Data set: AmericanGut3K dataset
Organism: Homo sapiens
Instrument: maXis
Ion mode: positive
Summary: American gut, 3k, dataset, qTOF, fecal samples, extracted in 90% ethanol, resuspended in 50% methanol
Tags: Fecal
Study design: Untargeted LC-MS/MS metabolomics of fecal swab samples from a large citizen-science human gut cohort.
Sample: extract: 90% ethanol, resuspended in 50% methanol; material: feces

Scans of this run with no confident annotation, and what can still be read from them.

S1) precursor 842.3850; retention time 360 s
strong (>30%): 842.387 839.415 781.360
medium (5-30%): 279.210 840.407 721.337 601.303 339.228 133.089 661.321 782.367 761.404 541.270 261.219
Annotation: Ion formula probably C41H54N8NaO10+. The selected precursor is its M+1 isotope peak.

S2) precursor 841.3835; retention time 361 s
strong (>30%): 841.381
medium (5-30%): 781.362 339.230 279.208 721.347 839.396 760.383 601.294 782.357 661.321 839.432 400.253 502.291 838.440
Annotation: Ion formula probably C41H54N8NaO10+. This scan alone may not settle the call.
Peak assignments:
  661.321 = C35H42N8NaO4+ loss of C6H12O6
  781.362 = C39H50N8NaO8+ loss of C2H4O2
  782.357 = C40H51N6NaO9+•
  841.381 = C41H54N8NaO10+ (precursor)

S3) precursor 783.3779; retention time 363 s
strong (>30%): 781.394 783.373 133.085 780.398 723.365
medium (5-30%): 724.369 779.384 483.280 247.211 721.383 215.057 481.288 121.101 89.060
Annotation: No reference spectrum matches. No formula scored well. Fragments with one fitting formula: 121.101 C9H13+, 89.060 C4H9O2+.

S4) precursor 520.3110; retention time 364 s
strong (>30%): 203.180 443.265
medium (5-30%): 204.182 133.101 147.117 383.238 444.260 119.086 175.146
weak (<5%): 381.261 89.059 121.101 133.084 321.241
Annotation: Ion formula probably C25H46NO10+.
Peak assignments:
  89.059 = C4H9O2+
  119.086 = C9H11+
  121.101 = C9H13+
  147.117 = C11H15+
  203.180 = C15H23+
  381.261 = C22H37O5+ loss of C3H9NO5
  443.265 = C23H39O8+ loss of C2H7NO2
  444.260 = C22H38NO8+ loss of C3H8O2

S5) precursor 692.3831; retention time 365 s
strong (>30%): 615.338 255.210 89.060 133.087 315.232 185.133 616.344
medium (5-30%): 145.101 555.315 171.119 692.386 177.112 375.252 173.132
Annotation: Ion formula probably C33H58NO14+. This scan alone may not settle the call.
Peak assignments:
  89.060 = C4H9O2+
  145.101 = C11H13+
  173.132 = C13H17+
  177.112 = C8H17O4+
  185.133 = C14H17+
  255.210 = C19H27+
  315.232 = C21H31O2+
  375.252 = C23H35O4+
  555.315 = C29H47O10+ loss of C4H11NO4
  615.338 = C31H51O12+ loss of C2H7NO2
  692.386 = C33H58NO14+ (precursor)

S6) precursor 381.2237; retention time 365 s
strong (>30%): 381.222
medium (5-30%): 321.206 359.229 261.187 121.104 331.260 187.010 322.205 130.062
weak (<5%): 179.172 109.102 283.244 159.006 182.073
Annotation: Ion formula probably C19H34NaO6+. This scan alone may not settle the call.

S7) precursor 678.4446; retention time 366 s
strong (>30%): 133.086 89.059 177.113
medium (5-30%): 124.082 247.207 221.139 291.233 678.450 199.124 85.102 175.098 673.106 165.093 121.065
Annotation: Ion formula probably C34H64NO12+. This spectrum alone may not be enough to confirm it.
Peak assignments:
  89.059 = C4H9O2+
  121.065 = C8H9O+
  175.098 = C11H13NO+•
  221.139 = C10H21O5+
  291.233 = C19H31O2+

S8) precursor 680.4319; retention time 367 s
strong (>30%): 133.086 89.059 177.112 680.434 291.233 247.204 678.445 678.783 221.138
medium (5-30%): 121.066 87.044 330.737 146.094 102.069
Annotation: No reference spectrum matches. No formula scored well. Fragments with one fitting formula: 121.066 C8H9O+, 89.059 C4H9O2+, 87.044 C4H7O2+. Often a marker: 89.059 (polyethylene glycol unit); isomers are possible.
